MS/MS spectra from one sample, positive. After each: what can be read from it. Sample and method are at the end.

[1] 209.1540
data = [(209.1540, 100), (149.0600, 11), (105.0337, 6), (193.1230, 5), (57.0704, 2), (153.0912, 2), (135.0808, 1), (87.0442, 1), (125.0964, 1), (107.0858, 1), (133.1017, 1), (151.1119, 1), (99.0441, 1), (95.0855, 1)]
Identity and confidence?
Best ion formula, uncertain: C13H21O2+. RT 268 s.
Fragment ions: 57.0704: C4H9+; 87.0442: C4H7O2+; 95.0855: C7H11+; 99.0441: C5H7O2+; 105.0337: C7H5O+; 107.0858: C8H11+; 125.0964: C8H13O+; 133.1017: C10H13+; 135.0808: C9H11O+; 151.1119: C10H15O+; 153.0912: C9H13O2+; 193.1230: C12H17O2+; 209.1540: C13H21O2+ precursor

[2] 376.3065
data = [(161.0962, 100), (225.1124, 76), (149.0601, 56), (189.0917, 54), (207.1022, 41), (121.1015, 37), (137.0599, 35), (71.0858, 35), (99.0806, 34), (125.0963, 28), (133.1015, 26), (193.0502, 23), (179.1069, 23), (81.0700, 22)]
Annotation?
C20H42NO5+; most likely C20H38O5 as [M+NH4]+. No structure assigned. A better scan would help confirm this. RT 268 s.
Fragment ions: 71.0858: C5H11+; 81.0700: C6H9+; 99.0806: C6H11O+; 121.1015: C9H13+; 125.0963: C8H13O+; 133.1015: C10H13+; 137.0599: C8H9O2+; 149.0601: C9H9O2+; 161.0962: C11H13O+; 179.1069: C11H15O2+

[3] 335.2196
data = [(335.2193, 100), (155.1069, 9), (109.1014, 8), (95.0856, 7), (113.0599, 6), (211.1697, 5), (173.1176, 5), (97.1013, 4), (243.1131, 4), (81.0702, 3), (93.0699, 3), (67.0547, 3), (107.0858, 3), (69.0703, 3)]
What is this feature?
Best ion formula, uncertain: C18H32NaO4+. A better scan would help confirm this. RT 272 s.
Fragment ions: 67.0547: C5H7+; 69.0703: C5H9+; 81.0702: C6H9+; 93.0699: C7H9+; 95.0856: C7H11+; 97.1013: C7H13+; 107.0858: C8H11+; 109.1014: C8H13+; 113.0599: C6H9O2+; 155.1069: C9H15O2+; 173.1176: C9H17O3+; 211.1697: C13H23O2+; 335.2193: C18H32NaO4+ precursor

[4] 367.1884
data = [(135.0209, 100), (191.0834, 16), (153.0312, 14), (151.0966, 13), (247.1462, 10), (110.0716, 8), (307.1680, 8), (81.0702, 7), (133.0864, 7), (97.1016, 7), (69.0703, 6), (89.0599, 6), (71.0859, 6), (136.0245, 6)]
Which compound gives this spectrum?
Best ion formula, uncertain: C18H32KO5+. Another ion of the same compound would help confirm this. RT 272 s.
Fragment ions: 69.0703: C5H9+; 71.0859: C5H11+; 81.0702: C6H9+; 97.1016: C7H13+; 135.0209: C6H8KO+; 151.0966: C6H15O4+; 153.0312: C6H10KO2+; 191.0834: C10H16KO+; 247.1462: C14H24KO+; 307.1680: C16H28KO3+

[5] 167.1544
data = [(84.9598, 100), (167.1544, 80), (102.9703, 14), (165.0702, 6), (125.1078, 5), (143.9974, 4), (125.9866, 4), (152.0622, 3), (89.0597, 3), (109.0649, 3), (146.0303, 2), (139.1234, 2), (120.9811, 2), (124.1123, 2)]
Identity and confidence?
Best ion formula, uncertain: C10H19N2+. This spectrum alone may not be enough to confirm it. RT 273 s.

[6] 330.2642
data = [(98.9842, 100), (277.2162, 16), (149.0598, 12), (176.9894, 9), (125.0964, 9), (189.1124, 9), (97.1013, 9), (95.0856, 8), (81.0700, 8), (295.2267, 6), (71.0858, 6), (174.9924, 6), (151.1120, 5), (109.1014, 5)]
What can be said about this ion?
C18H36NO4+; most likely C18H32O4 as [M+NH4]+. No structure assigned. Some main peaks are unassigned, so the spectrum may be mixed. RT 277 s.

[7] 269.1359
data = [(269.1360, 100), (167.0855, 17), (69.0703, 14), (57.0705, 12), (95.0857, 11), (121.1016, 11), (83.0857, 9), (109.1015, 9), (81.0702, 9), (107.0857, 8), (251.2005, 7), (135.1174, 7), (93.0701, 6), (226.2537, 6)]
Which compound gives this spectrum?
Best ion formula, uncertain: C12H22NaO5+. Another ion of the same compound would help confirm this. RT 278 s.
Fragment ions: 57.0705: C4H9+; 69.0703: C5H9+; 81.0702: C6H9+; 83.0857: C6H11+; 93.0701: C7H9+; 95.0857: C7H11+; 107.0857: C8H11+; 109.1015: C8H13+; 121.1016: C9H13+; 135.1174: C10H15+; 269.1360: C12H22NaO5+ precursor

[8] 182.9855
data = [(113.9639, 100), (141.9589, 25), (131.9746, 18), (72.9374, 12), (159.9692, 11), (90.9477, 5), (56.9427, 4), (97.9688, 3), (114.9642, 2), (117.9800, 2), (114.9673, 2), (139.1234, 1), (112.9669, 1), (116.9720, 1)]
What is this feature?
Likely inorganic or metal-containing ion. RT 278 s.

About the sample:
Species: Homo sapiens
Instrument: Q Exactive
Study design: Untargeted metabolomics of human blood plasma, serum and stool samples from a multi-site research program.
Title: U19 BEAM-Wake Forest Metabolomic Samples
